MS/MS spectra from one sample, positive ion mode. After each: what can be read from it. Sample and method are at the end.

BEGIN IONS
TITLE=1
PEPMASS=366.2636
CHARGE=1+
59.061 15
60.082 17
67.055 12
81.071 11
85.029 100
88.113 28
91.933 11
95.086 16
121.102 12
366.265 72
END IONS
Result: Tentatively the lipid CAR 14:3 (C21H35NO4, [M+H]+). Estimated probability 0.65. Eluted at 2.1 min.
Peak formulas, by exact mass: 366.265 C21H36NO4+ precursor; 121.102 C9H13+; 95.086 C7H11+; 88.113 C5H14N+; 85.029 C4H5O2+; 81.071 C6H9+; 67.055 C5H7+; 60.082 C3H10N+

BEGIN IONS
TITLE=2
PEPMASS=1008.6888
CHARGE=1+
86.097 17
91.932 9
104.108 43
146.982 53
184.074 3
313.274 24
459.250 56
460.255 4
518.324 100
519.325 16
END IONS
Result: Fragments with one fitting formula: 104.108 C5H14NO+, 86.097 C5H12N+. Possible markers: 104.108 (choline). Formula: undetermined. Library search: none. Eluted at 3.7 min.

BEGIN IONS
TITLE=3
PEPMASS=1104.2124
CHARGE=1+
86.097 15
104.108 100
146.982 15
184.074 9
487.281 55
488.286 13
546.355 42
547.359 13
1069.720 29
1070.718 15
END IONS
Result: Fragments with one fitting formula: 104.108 C5H14NO+, 86.097 C5H12N+. Possible markers: 104.108 (choline). Formula: undetermined. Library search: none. Eluted at 4.9 min.

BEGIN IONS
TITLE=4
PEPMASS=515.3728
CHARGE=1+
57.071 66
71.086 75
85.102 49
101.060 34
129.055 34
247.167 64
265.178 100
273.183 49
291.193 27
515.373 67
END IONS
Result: Best ion formula, uncertain: C30H52NaO5+. A better scan would help confirm this. Estimated probability 0.72. Eluted at 6.7 min.
Peak formulas, by exact mass: 515.373 C30H52NaO5+ precursor; 291.193 C16H28NaO3+; 273.183 C16H26NaO2+; 265.178 C14H26NaO3+; 247.167 C14H24NaO2+; 129.055 C6H9O3+; 101.060 C5H9O2+; 85.102 C6H13+; 71.086 C5H11+; 57.071 C4H9+

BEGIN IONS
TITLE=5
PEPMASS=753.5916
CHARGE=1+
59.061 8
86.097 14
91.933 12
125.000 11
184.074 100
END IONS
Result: Fragments with one fitting formula: 86.097 C5H12N+, 59.061 C2H7N2+. Formula candidates: C43H82N2O6P+, score 0.20. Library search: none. Eluted at 11.6 min.

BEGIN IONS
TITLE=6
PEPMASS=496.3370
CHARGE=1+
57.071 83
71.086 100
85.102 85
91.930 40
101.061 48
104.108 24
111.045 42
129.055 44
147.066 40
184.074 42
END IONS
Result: Fragments with one fitting formula: 104.108 C5H14NO+, 85.102 C6H13+, 71.086 C5H11+, 57.071 C4H9+. Possible markers: 104.108 (choline). Formula candidates: C26H46N3O6+, score 0.27. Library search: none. Eluted at 12.9 min.

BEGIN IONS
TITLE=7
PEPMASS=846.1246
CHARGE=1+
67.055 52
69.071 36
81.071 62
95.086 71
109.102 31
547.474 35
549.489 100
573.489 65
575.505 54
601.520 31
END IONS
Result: Fragments with one fitting formula: 109.102 C8H13+, 95.086 C7H11+, 81.071 C6H9+, 69.071 C5H9+, 67.055 C5H7+. Formula: undetermined. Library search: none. Eluted at 16.2 min.

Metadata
Source: Homo sapiens
Mass spectrometer: Q-Exactive
Study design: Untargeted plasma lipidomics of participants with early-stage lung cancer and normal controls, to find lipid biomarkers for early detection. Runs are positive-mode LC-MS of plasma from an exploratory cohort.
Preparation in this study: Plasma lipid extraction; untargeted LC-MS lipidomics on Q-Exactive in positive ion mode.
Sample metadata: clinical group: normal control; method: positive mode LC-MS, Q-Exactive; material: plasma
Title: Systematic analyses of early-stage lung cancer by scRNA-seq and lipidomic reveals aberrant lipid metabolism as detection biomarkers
